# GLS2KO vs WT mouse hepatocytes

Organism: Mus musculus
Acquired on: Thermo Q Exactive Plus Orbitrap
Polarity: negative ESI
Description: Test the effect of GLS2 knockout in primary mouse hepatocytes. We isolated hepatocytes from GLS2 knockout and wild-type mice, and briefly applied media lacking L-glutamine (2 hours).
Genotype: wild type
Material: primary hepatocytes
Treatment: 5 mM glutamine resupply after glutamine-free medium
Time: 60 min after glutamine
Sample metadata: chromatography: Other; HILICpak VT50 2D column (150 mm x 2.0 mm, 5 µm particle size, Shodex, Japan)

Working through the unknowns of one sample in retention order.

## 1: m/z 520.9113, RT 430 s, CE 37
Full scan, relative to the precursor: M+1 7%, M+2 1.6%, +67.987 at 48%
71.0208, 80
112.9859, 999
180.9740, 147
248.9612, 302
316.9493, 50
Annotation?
Likely inorganic or metal-containing ion. Confidence 0.80.

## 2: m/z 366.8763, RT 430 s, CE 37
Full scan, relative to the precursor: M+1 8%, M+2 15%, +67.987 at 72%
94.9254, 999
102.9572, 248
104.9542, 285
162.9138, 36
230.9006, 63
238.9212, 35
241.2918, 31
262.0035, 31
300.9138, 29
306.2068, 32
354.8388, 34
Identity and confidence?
Likely inorganic or metal-containing ion. Confidence 0.80.

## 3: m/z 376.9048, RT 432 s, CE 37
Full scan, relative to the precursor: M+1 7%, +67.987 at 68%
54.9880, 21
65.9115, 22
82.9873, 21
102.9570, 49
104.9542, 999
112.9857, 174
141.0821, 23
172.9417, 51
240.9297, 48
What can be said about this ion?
Likely inorganic or metal-containing ion. Confidence 0.80.

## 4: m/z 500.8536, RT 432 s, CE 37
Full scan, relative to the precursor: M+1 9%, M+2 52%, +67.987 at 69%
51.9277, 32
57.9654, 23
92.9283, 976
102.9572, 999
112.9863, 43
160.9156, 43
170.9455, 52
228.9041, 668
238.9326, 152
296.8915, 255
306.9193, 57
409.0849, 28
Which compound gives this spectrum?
Likely inorganic or metal-containing ion. Confidence 0.80.

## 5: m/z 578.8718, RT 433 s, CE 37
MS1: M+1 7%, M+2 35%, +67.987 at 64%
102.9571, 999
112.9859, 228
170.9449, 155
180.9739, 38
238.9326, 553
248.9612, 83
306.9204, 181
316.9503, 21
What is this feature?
Likely inorganic or metal-containing ion. Confidence 0.80.

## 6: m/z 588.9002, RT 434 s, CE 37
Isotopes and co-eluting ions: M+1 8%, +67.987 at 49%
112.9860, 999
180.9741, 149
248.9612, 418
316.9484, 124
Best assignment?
Likely inorganic or metal-containing ion. Confidence 0.80.

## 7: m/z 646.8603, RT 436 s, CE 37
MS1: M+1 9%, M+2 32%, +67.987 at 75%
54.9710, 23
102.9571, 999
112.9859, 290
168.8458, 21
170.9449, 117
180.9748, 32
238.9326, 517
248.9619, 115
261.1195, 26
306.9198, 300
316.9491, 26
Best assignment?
Likely inorganic or metal-containing ion. Confidence 0.80.

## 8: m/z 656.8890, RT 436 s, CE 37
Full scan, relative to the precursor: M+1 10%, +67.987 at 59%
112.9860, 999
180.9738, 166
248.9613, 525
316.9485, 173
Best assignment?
Likely inorganic or metal-containing ion. Confidence 0.80.

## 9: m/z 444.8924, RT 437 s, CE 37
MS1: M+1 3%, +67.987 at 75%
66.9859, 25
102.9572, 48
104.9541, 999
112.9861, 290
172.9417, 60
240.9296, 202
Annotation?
Likely inorganic or metal-containing ion. Confidence 0.80.

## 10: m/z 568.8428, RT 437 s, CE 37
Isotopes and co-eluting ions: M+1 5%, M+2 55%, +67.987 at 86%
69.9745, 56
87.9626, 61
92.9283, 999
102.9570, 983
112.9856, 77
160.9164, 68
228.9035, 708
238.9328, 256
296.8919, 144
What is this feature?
Likely inorganic or metal-containing ion. Confidence 0.80.

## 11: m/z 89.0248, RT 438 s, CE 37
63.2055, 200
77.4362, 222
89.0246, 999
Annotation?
Best ion formula, uncertain: C3H5O3-. A better scan would help confirm this.

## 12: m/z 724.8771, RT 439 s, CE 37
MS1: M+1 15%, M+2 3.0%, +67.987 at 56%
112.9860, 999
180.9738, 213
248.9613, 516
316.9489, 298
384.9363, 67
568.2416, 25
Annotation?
Likely salt cluster ion: C11H7O18F6Na8-. Confidence 0.87.

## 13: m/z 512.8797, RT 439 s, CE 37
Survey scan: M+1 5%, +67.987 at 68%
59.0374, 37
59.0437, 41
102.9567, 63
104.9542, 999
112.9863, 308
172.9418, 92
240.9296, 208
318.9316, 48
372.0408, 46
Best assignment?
Likely inorganic or metal-containing ion. Confidence 0.80.

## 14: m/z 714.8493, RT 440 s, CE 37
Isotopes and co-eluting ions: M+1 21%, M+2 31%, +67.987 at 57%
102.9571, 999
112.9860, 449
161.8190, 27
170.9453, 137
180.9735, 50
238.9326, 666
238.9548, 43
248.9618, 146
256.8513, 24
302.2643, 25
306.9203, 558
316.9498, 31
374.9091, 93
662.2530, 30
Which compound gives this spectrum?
Likely salt cluster ion: C10H10O20ClNa10-. Confidence 0.77.

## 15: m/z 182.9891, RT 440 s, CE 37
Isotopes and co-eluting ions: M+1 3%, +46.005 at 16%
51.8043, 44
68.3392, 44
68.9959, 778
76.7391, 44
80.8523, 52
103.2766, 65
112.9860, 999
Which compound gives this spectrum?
Ion formula C3HF6O2-; adduct and structure open. A better scan would help confirm this. Confidence 0.97.
Fragment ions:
- 68.9959 CF3-
- 112.9860 C2F3O2-

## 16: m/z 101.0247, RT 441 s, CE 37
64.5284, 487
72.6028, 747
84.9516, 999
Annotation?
Ion formula C4H5O3-; adduct and structure open. A better scan would help confirm this. The spectrum may be mixed.

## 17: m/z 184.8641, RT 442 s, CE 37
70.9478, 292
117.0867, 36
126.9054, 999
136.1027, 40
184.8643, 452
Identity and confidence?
Likely inorganic or metal-containing ion. Confidence 0.65.

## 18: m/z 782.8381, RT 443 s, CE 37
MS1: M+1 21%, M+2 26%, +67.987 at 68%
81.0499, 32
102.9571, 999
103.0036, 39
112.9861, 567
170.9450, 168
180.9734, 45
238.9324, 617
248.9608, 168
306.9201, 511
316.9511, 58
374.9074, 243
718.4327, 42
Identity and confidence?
Likely salt cluster ion: C11H11O22ClNa11-. Confidence 0.92.

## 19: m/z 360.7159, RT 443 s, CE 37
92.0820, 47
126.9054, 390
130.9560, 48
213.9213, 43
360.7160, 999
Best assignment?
Likely inorganic or metal-containing ion. Confidence 0.65.
